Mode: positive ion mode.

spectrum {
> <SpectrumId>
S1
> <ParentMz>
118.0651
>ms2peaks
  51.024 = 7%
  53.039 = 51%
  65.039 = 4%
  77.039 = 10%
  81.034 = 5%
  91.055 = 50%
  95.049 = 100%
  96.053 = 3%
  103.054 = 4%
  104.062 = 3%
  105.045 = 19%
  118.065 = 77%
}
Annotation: Best ion formula, uncertain: C8H8N+.

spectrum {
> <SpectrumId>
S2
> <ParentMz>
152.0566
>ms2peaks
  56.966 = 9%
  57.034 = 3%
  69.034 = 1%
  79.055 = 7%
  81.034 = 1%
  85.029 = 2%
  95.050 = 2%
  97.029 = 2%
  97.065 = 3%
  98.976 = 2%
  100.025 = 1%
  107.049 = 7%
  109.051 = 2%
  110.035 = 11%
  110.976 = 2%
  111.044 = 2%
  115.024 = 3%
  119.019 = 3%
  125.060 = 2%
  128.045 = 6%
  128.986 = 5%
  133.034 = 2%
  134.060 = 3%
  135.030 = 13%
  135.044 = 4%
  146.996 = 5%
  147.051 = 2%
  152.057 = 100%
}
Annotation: Best ion formula, uncertain: C5H6N5O+.

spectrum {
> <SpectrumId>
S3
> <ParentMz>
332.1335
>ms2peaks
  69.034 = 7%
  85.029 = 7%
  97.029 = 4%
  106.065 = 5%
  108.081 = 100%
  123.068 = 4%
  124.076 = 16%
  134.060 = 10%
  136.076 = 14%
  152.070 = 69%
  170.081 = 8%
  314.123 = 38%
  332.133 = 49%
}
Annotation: [M+H]+ of C14H21NO8; a weak lead is Pyridoxine + O-Hex, Cc1ncc(COC2OC(CO)C(O)C(O)C2O)c(CO)c1O or something close to it. Estimated probability 0.68.
Chance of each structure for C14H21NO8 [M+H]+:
  Pyridoxine + O-Hex, Cc1ncc(COC2OC(CO)C(O)C(O)C2O)c(CO)c1O 24%
  Cc1ncc(COCC2OC(O)C(O)C(O)C2O)c(CO)c1O 6%
  Cc1ncc(COC2(CO)OC(CO)C(O)C2O)c(CO)c1O 4%
  not listed 66%
Fragment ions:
  69.034 C4H5O+
  85.029 C4H5O2+
  106.065 C7H8N+
  108.081 C7H10N+
  124.076 C7H10NO+
  134.060 C8H8NO+
  136.076 C8H10NO+
  152.070 C8H10NO2+
  170.081 C8H12NO3+
  314.123 C14H20NO7+
  332.133 C14H22NO8+ (precursor)

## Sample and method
Instrument: Q Exactive Orbitrap
